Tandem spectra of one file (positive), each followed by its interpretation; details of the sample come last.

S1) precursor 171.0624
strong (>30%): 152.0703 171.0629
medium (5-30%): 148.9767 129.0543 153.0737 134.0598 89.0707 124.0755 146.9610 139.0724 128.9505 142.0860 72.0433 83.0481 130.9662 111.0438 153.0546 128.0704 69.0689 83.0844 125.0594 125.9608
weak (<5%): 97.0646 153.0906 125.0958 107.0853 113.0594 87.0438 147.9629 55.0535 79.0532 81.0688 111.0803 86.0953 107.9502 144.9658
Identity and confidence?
Ion formula probably C6H12NaO4+. This spectrum alone may not be enough to confirm it. Much of the strong signal is not assigned to this ion. Observed at 0.4 min.

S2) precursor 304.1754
strong (>30%): 113.0594 [C6H9O2+]
medium (5-30%): 274.9978 165.0658
weak (<5%): 69.0334 [C4H5O+] 275.0424 248.1035 287.1631 203.0219 114.0628 175.0272 231.0172 181.0493 136.0391 174.9912 241.0670 193.0014 221.0327 249.0264 257.9959
What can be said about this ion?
C14H26NO6+; most likely C14H22O6 as [M+NH4]+. No structure assigned. This scan alone may not settle the call. Observed at 0.4 min.
Chance of each structure for C14H22O6 [M+NH4]+: C=C(C)C(=O)OCCOCCOCCOC(=O)C(=C)C 0.47 | not listed 0.53

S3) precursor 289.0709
strong (>30%): 271.0601 [C15H11O5+ loss of H2O] 289.0696 [precursor]
medium (5-30%): 225.0730 207.0622 142.0860 272.1121 113.0595 143.0135 272.0635 71.0490 [C4H7O+] 129.0544 243.0648 [C14H11O4+ loss of CH2O2]
weak (<5%): 169.0470 254.1025 79.0153 127.0388 215.0695 69.0335 203.0214 83.0489 81.0333 143.0308 257.0830 114.0547 101.0596 85.0286 200.9840 230.9943 221.0325 255.0853 156.0649
Best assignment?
Ion formula probably C15H13O6+. Observed at 0.4 min.

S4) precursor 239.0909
strong (>30%): 198.1121 239.0907 [precursor] 113.0594 [C6H9O2+]
medium (5-30%): 127.0387 [C6H7O3+] 83.0490 [C5H7O+] 113.9635 166.0385 165.0907 [C10H13O2+ loss of C2H2O3] 99.0439 [C5H7O2+] 129.0543 [C6H9O3+] 153.0906 [C9H13O2+ loss of C3H2O3] 71.0491 [C4H7O+] 193.0854 [C11H13O3+ loss of CH2O2] 181.0855 [C10H13O3+ loss of C2H2O2] 111.0438 [C6H7O2+] 81.0334 [C5H5O+] 131.9740 157.0332 221.0800 [C12H13O4+ loss of H2O] 69.0335 [C4H5O+] 125.0595 [C7H9O2+] 175.0275 165.0307 87.0438 [C4H7O2+] 139.0386 [C7H7O3+] 95.0489 [C6H7O+] 125.0230 [C6H5O3+] 67.0542 [C5H7+] 164.0830 216.9798 151.0325
weak (<5%): 137.0596 [C8H9O2+] 139.0751 [C8H11O2+] 197.9843 203.0222 55.0544 [C4H7+]
What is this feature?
C12H15O5+; most likely C12H14O5 as [M+H]+. No structure assigned. Observed at 0.4 min.
Chance of each structure for C12H14O5 [M+H]+: 4-(2,5-dimethyl-4-oxofuran-3-yl)oxy-2,5-dimethylfuran-3-one, CC1=C(OC2=C(C)OC(C)C2=O)C(=O)C(C)O1 0.12 | not listed 0.88

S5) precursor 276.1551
strong (>30%): 276.1547 [precursor] 130.0972 [C5H12N3O+]
medium (5-30%): 70.0651 [C4H8N+] 258.1442 [C11H20N3O4+ loss of H2O] 259.0594 231.0647 112.0867 [C5H10N3+] 203.0699 233.0803
weak (<5%): 205.0855 129.0542 [C6H9O3+] 175.0747 101.0595 [C5H9O2+] 93.0697 [C7H9+] 71.0491 [C4H7O+] 258.0841 217.0849 212.0917 83.0489 177.0908 165.0656 131.1011 259.1502 121.1008 107.0854 134.0960 133.1008 147.1166 235.0087 166.0382 60.0559 163.1476 95.0852 81.0698 207.0158 235.1685
What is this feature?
C11H22N3O5+; most likely C11H21N3O5 as [M+H]+. No structure assigned. This scan alone may not settle the call. Observed at 0.4 min.

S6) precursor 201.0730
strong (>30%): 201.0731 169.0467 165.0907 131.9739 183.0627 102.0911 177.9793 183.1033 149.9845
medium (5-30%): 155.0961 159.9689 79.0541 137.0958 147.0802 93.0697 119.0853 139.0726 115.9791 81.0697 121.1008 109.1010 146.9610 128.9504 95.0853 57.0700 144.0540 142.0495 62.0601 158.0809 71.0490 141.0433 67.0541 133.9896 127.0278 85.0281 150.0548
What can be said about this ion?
Ion formula probably C7H14NaO5+. This ion alone may not settle the call. Observed at 0.4 min.

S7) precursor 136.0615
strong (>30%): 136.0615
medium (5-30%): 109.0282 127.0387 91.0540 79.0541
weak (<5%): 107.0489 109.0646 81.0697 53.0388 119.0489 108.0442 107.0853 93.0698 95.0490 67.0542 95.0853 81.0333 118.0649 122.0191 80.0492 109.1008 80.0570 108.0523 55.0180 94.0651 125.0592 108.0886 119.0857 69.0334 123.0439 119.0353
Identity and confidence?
Ion formula probably C5H6N5+. Observed at 0.4 min.

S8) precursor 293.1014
strong (>30%): 257.0799 [C15H13O4+ loss of 2 H2O] 101.0596 [C5H9O2+] 275.0909 [C15H15O5+ loss of H2O] 129.0544 [C6H9O3+]
medium (5-30%): 229.0860 [C14H13O3+ loss of CH2O2 + H2O] 239.0909 [C12H15O5+ loss of C3H2O] 83.0490 [C5H7O+] 257.1022 113.0595 [C6H9O2+] 201.0906 [C13H13O2+ loss of C2H4O4] 258.0833 111.0440 [C6H7O2+] 213.0904 [C14H13O2+ loss of CH4O4] 239.0695 [C15H11O3+ loss of 3 H2O] 240.0944
weak (<5%): 102.0629 229.1068 293.1031 [precursor] 231.1007 [C14H15O3+ loss of CH2O3] 211.0751 [C14H11O2+ loss of CH6O4] 288.0524 197.0594 69.0335 128.0703 258.1061 198.0670 276.0941 95.0854 215.0698 270.0410 87.0440 146.0808 211.0961 225.0550 219.0648 247.0958
Identity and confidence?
Tentatively Altenuene, COc1cc(O)c2c(c1)C1=CC(O)C(O)CC1(C)OC2=O or a related isomer (C15H16O6, [M+H]+). Observed at 0.5 min.
Chance of each structure for C15H16O6 [M+H]+: Altenuene, COc1cc(O)c2c(c1)C1=CC(O)C(O)CC1(C)OC2=O 0.13 | not listed 0.87

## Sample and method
Sample origin: Alternaria
Instrument: Q Exactive
Study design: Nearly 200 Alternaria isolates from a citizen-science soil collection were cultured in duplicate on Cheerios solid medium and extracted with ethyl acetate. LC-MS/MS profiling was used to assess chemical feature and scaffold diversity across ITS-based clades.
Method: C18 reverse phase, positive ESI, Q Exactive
Extract: ethyl acetate
Material: fungal culture extract
Time: 3 weeks
Title: Chemical and Genetic Fungal Diversity
MassIVE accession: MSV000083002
